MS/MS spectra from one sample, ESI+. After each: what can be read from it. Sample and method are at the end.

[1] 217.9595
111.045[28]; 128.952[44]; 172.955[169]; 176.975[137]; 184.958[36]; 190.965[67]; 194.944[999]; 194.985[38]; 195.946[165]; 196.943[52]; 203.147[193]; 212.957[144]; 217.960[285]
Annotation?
Reads as inorganic or metal-containing ion. Observed at 9 s.

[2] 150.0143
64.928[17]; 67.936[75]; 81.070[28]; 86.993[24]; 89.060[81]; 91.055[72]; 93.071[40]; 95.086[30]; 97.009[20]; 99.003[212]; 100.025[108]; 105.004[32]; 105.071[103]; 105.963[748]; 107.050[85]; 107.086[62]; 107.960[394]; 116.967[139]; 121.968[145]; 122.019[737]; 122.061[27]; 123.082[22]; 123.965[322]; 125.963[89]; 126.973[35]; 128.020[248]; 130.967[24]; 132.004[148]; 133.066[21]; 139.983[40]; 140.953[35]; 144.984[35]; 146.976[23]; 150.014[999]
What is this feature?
Neutral losses: H2O to 132.004, CO to 122.019. No formula scored well. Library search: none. Observed at 12 s.

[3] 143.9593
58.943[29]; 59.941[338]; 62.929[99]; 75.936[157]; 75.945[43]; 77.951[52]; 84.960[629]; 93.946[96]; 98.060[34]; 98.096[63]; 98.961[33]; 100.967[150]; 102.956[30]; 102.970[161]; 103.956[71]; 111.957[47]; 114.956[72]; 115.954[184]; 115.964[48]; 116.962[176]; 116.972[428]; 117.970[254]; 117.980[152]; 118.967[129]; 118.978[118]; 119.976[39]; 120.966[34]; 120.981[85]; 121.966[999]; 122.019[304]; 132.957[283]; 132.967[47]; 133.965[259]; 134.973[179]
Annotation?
Reads as inorganic or metal-containing ion. Observed at 20 s.

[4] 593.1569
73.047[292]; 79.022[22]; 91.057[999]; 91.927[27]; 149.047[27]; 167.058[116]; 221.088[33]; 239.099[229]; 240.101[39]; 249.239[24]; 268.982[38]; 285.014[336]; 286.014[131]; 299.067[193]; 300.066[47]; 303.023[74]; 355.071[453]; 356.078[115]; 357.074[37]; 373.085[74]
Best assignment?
Reads as siloxane background ion. Observed at 21 s.

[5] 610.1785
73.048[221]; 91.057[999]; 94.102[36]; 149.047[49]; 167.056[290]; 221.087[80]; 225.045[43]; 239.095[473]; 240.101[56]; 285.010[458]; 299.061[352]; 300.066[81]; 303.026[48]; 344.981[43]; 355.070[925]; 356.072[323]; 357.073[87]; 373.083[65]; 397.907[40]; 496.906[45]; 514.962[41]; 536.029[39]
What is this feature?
Reads as siloxane background ion. Observed at 21 s.

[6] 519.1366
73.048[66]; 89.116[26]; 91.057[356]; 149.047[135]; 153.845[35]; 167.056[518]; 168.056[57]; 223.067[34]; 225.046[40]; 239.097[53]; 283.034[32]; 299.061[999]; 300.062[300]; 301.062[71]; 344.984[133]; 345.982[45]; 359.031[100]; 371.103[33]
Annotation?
Reads as siloxane background ion. Observed at 21 s.

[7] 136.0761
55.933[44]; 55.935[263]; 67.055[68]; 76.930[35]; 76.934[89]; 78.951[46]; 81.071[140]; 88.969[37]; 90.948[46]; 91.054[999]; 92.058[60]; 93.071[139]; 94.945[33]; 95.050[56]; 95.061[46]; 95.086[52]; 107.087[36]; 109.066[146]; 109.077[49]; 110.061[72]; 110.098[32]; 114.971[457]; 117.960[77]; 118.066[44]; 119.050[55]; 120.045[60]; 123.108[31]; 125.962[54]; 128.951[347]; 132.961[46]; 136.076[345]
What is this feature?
Ion formula probably C8H10NO+. Observed at 22 s.
Fragment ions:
  m/z 136.076 C8H10NO+ (precursor)
  m/z 120.045 C7H6NO+ loss of CH4
  m/z 119.050 C8H7O+ loss of NH3
  m/z 118.066 C8H8N+ loss of H2O
  m/z 110.061 C6H8NO+ loss of C2H2
  m/z 109.066 C7H9O+ loss of HCN
  m/z 95.050 C6H7O+ loss of C2H3N
  m/z 93.071 C7H9+ loss of HNCO
  m/z 91.054 C7H7+ loss of CH3NO
  m/z 81.071 C6H9+ loss of C2HNO
  m/z 67.055 C5H7+ loss of C3H3NO

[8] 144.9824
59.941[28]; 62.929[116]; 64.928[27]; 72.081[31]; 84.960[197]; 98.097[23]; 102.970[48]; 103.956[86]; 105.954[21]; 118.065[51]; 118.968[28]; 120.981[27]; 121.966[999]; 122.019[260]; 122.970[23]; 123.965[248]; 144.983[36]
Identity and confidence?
Reads as inorganic or metal-containing ion. Observed at 22 s.

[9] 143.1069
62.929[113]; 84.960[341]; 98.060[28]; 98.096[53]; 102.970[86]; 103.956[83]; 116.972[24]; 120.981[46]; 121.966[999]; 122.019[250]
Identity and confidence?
Ion formula probably C8H15O2+. The call may need more than this one scan. Much of the strong signal is not assigned to this ion. Observed at 27 s.

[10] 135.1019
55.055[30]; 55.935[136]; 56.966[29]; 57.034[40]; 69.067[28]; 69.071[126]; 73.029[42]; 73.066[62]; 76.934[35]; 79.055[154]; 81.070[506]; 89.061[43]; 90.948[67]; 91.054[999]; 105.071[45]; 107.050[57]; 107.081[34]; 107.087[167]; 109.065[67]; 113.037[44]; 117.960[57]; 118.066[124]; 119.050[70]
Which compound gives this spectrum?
Ion formula probably C6H15O3+. A better scan would help confirm this. Much of the strong signal is not assigned to this ion. Observed at 30 s.

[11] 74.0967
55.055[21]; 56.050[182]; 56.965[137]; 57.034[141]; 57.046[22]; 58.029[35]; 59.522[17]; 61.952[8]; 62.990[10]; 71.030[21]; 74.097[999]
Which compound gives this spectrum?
Ion formula probably C4H12N+. Observed at 30 s.

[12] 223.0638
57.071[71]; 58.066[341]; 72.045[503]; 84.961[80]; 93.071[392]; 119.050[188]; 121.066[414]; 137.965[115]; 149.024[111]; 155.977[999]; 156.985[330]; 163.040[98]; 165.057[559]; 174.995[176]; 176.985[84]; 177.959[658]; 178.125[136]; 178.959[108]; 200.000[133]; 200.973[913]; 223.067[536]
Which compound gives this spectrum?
By mass alone: 93.071 C7H9+, 58.066 C3H8N+, 57.071 C4H9+. No formula scored well. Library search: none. Observed at 31 s.

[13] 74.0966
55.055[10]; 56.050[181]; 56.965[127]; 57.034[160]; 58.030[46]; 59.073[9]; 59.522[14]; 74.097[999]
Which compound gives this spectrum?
Ion formula probably C4H12N+. Observed at 50 s.

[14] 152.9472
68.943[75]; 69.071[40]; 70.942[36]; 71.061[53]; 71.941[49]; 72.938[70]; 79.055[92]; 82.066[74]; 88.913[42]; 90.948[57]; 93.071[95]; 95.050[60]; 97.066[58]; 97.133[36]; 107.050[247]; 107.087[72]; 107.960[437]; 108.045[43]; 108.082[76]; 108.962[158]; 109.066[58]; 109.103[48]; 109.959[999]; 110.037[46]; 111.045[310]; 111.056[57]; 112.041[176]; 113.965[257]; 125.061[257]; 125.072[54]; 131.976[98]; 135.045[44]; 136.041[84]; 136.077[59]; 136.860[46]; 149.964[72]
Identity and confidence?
No formula scored well. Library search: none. Observed at 55 s.

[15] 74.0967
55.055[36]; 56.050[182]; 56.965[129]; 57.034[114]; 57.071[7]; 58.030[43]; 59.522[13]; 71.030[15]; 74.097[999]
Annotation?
Ion formula probably C4H12N+. Observed at 61 s.

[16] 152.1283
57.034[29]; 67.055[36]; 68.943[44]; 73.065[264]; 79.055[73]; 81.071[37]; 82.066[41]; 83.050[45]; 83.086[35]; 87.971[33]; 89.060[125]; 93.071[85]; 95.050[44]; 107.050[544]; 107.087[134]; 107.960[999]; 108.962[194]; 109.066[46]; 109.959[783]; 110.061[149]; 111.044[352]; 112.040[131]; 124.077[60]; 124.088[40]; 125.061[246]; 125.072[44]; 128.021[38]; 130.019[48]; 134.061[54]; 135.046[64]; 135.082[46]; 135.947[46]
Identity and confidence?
Ion formula probably C6H18NO3+. The call may need more than this one scan. Much of the strong signal is not assigned to this ion. Observed at 62 s.

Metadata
Acquired on: Q-Exactive
Method: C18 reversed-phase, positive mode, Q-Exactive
Run type: blank
Title: Mouse Blood Metabolites
MassIVE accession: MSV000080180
